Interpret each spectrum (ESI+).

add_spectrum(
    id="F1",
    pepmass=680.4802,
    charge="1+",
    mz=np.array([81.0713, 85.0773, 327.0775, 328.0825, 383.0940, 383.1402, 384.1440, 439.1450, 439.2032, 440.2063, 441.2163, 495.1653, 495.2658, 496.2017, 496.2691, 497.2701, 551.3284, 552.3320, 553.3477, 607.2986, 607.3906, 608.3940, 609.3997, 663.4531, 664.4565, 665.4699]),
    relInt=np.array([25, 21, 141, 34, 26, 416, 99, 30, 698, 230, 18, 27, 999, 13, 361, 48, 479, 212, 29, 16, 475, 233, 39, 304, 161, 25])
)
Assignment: Best ion formula, uncertain: C42H67NO4P+. This scan alone may not settle the call. Retention 6.2 min.

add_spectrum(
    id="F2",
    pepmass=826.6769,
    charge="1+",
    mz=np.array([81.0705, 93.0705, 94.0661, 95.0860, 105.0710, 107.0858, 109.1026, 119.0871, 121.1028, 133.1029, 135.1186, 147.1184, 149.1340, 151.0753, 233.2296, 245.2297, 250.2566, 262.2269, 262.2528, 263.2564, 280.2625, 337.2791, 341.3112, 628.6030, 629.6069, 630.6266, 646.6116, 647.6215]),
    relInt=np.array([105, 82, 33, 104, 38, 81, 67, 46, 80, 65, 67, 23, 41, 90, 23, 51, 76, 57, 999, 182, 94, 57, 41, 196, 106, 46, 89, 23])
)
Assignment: Best ion formula, uncertain: C48H92NO9+. This spectrum alone may not be enough to confirm it. Retention 6.2 min.

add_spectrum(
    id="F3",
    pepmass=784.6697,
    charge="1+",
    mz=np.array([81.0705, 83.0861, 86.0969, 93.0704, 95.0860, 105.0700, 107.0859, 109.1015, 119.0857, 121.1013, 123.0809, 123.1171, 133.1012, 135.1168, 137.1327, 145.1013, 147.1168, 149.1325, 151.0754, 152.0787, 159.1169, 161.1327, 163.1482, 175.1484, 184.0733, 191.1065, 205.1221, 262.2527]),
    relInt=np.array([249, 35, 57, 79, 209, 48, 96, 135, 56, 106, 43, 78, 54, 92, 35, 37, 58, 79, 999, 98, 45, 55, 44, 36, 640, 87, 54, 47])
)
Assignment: Fragments with one fitting formula: 161.1327 C12H17+, 149.1325 C11H17+, 147.1168 C11H15+, 135.1168 C10H15+, 133.1012 C10H13+, 123.1171 C9H15+, 121.1013 C9H13+, 119.0857 C9H11+, 109.1015 C8H13+, 107.0859 C8H11+, 95.0860 C7H11+, 93.0704 C7H9+, 86.0969 C5H12N+, 81.0705 C6H9+. Retention 6.1 min.

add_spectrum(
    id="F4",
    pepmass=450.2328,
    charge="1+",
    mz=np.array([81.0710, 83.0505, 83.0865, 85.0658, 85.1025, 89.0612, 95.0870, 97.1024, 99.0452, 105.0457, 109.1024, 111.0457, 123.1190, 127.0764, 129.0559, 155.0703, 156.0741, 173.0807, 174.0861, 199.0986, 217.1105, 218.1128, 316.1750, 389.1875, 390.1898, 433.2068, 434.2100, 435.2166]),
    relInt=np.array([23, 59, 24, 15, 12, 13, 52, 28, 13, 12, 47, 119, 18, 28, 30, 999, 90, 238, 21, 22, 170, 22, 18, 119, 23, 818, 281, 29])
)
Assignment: [M+NH4]+ of C20H32O10, probably 1,4,7,14,17,20-hexaoxacyclohexacosane-8,13,21,26-tetrone, O=C1CCCCC(=O)OCCOCCOC(=O)CCCCC(=O)OCCOCCO1. Estimated probability 0.74. Retention 6.1 min.
Peak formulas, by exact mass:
433.2068 C20H33O10+ loss of NH3
217.1105 C13H15NO2+•
173.0807 C8H13O4+
155.0703 C8H11O3+
109.1024 C8H13+
83.0505 C5H7O+
Possible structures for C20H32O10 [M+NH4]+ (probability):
0.74 1,4,7,14,17,20-hexaoxacyclohexacosane-8,13,21,26-tetrone, O=C1CCCCC(=O)OCCOCCOC(=O)CCCCC(=O)OCCOCCO1
0.26 something else

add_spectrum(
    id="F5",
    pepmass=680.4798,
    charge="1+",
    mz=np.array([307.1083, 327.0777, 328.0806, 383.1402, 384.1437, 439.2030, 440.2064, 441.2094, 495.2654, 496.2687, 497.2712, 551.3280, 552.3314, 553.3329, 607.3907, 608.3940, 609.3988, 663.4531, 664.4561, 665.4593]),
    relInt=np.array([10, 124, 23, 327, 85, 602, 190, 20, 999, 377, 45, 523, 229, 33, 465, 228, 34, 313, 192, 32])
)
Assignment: Best ion formula, uncertain: C42H67NO4P+. This scan alone may not settle the call. Retention 6.1 min.

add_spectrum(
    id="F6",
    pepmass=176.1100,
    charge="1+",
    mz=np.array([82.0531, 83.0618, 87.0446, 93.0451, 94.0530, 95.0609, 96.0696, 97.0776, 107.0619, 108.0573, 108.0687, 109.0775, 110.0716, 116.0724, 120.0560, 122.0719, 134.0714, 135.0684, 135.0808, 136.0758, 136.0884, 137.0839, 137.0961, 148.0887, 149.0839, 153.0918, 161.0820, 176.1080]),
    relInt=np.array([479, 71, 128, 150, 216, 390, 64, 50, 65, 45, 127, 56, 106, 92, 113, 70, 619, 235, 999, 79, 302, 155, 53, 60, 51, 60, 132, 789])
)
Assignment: Unknown. Retention 6.2 min.

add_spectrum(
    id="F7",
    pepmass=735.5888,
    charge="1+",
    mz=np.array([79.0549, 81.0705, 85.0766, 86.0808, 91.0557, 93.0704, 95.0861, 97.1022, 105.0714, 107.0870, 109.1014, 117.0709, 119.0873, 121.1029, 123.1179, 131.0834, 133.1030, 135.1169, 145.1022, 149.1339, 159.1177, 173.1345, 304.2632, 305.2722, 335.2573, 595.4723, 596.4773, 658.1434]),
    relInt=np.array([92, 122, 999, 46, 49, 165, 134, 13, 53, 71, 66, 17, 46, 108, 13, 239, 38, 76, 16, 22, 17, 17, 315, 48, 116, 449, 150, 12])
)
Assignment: Fragments with one fitting formula: 135.1169 C10H15+, 109.1014 C8H13+, 95.0861 C7H11+, 93.0704 C7H9+, 85.0766 C4H9N2+, 81.0705 C6H9+, 79.0549 C6H7+. Retention 6.2 min.

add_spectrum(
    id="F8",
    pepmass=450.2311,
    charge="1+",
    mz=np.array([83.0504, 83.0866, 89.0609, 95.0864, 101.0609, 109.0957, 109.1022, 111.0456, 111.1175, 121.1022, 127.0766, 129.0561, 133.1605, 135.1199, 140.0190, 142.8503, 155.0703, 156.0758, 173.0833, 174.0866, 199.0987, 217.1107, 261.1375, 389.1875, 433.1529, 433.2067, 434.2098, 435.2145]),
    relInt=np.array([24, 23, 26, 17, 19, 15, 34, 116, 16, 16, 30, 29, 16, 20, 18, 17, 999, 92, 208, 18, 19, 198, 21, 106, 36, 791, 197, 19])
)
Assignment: [M+NH4]+ of C20H32O10, probably 1,4,7,14,17,20-hexaoxacyclohexacosane-8,13,21,26-tetrone, O=C1CCCCC(=O)OCCOCCOC(=O)CCCCC(=O)OCCOCCO1. Class: Carboxylic acids and derivatives. Estimated probability 0.74. Retention 6.0 min.
Peak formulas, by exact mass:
433.2067 C20H33O10+ loss of NH3
217.1107 C13H15NO2+•
155.0703 C8H11O3+
Possible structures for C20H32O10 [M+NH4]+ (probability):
0.74 1,4,7,14,17,20-hexaoxacyclohexacosane-8,13,21,26-tetrone, O=C1CCCCC(=O)OCCOCCOC(=O)CCCCC(=O)OCCOCCO1
0.26 something else

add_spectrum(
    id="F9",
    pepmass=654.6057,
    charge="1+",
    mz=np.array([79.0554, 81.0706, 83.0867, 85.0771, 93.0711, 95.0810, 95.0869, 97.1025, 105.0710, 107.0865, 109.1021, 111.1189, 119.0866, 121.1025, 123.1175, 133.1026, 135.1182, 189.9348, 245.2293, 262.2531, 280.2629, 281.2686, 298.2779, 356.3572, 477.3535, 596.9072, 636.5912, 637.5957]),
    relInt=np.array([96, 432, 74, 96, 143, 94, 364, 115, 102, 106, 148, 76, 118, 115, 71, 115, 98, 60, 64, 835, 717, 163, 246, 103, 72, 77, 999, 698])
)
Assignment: Fragments with one fitting formula: 135.1182 C10H15+, 123.1175 C9H15+, 121.1025 C9H13+, 119.0866 C9H11+, 109.1021 C8H13+, 107.0865 C8H11+, 105.0710 C8H9+, 93.0711 C7H9+, 85.0771 C4H9N2+, 83.0867 C6H11+, 81.0706 C6H9+, 79.0554 C6H7+. Retention 6.2 min.

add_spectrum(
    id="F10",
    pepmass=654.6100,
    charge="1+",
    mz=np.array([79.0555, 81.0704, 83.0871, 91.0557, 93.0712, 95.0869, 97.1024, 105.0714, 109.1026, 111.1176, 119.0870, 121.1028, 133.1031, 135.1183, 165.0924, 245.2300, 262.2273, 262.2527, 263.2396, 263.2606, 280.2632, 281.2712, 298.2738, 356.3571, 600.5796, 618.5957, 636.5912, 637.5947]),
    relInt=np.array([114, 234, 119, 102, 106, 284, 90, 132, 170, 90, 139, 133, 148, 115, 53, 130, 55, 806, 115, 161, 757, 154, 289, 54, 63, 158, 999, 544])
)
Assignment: Fragments with one fitting formula: 165.0924 C10H13O2+, 135.1183 C10H15+, 111.1176 C8H15+, 97.1024 C7H13+, 81.0704 C6H9+. Retention 6.1 min.

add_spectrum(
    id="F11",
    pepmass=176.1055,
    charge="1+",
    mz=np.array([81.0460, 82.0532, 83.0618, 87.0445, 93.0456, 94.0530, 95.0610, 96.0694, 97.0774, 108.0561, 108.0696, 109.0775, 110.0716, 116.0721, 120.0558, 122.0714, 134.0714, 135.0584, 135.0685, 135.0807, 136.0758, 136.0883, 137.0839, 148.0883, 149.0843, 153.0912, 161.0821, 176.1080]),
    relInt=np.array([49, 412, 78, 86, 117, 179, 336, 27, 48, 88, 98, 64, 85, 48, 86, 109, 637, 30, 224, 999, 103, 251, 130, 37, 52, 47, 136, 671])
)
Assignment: Fragments with one fitting formula: 134.0714 C7H8N3+, 122.0714 C6H8N3+, 120.0558 C6H6N3+, 110.0716 C5H8N3+, 108.0561 C5H6N3+. Retention 6.0 min.

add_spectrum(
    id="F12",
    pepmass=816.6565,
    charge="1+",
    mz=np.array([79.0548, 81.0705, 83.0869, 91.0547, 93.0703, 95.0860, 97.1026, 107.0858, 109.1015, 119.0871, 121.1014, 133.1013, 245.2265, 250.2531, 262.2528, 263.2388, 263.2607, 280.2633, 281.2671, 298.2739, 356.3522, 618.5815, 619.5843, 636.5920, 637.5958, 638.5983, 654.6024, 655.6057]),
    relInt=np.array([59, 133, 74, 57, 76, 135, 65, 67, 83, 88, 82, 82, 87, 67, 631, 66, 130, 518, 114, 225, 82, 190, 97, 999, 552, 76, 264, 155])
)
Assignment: Best ion formula, uncertain: C46H90NO10+. This scan alone may not settle the call. Retention 6.2 min.

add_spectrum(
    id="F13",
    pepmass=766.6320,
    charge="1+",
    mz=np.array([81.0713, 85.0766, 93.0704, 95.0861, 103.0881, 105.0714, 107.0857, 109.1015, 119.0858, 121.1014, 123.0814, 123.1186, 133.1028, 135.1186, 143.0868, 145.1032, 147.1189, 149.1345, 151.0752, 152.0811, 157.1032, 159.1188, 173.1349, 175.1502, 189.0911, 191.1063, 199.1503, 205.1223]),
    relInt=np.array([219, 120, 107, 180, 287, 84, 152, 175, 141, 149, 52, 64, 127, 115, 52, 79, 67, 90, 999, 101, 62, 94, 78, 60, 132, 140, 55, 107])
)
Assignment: Fragments with one fitting formula: 143.0868 C11H11+, 123.0814 C8H11O+, 121.1014 C9H13+, 119.0858 C9H11+, 109.1015 C8H13+, 107.0857 C8H11+, 95.0861 C7H11+, 93.0704 C7H9+, 85.0766 C4H9N2+. Retention 6.1 min.

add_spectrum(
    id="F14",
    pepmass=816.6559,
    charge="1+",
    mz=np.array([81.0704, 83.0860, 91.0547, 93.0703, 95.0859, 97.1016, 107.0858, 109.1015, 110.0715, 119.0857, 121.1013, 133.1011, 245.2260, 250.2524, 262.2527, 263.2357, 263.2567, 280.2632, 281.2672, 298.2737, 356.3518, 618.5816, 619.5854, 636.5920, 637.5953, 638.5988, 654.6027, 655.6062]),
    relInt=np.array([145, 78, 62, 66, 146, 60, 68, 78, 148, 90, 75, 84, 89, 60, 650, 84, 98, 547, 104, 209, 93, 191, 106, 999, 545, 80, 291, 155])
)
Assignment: Best ion formula, uncertain: C46H90NO10+. This scan alone may not settle the call. Retention 6.1 min.

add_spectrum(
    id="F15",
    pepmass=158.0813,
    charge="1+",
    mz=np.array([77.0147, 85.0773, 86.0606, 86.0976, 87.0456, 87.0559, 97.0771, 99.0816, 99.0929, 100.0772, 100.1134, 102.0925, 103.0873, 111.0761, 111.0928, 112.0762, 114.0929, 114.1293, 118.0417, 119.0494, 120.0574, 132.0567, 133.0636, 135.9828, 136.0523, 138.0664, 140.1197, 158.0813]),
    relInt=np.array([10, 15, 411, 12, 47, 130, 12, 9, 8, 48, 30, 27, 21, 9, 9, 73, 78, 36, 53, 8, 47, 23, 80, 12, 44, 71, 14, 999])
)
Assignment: Best ion formula, uncertain: C7H12NO3+. Retention 6.2 min.

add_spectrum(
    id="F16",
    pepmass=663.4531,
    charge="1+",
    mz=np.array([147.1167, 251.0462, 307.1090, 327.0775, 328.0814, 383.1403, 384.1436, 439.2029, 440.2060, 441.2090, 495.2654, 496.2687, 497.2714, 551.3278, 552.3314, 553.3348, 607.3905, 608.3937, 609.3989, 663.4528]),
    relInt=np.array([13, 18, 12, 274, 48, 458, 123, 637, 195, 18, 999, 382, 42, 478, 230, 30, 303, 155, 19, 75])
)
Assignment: Best ion formula, uncertain: C42H64O4P+. This ion alone may not settle the call. Retention 6.0 min.

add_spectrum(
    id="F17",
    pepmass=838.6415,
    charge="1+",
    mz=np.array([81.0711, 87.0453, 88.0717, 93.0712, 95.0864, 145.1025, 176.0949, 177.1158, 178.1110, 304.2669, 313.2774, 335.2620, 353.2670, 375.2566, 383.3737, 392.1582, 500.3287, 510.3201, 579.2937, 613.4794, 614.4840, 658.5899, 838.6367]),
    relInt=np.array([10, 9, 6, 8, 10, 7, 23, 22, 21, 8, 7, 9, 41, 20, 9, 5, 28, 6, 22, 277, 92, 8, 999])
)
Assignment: Best ion formula, uncertain: C46H89NNaO10+. This ion alone may not settle the call. Retention 6.1 min.

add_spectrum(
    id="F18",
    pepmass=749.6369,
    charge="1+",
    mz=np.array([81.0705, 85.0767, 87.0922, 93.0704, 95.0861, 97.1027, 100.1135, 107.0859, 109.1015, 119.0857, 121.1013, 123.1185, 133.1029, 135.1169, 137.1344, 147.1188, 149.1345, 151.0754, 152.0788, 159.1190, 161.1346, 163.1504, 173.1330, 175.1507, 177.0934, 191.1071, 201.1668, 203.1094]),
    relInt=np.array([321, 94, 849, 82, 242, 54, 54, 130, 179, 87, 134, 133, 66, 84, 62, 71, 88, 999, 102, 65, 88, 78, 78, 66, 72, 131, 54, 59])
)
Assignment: Fragments with one fitting formula: 173.1330 C13H17+, 135.1169 C10H15+, 121.1013 C9H13+, 119.0857 C9H11+, 109.1015 C8H13+, 107.0859 C8H11+, 95.0861 C7H11+, 93.0704 C7H9+, 87.0922 C4H11N2+, 85.0767 C4H9N2+, 81.0705 C6H9+. Retention 6.2 min.

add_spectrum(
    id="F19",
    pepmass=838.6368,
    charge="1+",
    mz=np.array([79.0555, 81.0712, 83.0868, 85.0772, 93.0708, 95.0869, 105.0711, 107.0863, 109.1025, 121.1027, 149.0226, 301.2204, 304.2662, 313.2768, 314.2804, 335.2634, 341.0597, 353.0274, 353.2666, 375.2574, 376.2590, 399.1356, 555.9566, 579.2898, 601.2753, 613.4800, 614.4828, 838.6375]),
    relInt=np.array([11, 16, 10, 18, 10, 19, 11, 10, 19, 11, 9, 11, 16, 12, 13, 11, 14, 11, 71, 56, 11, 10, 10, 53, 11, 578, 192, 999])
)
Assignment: Best ion formula, uncertain: C46H89NNaO10+. This ion alone may not settle the call. Retention 6.2 min.

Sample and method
Sample origin: Zea mays
MS platform: Q-Exactive
Sample: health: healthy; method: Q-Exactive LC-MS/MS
Study: 3D-Maize I
Keywords: Maize, Metabolomics, LC-MS/MS
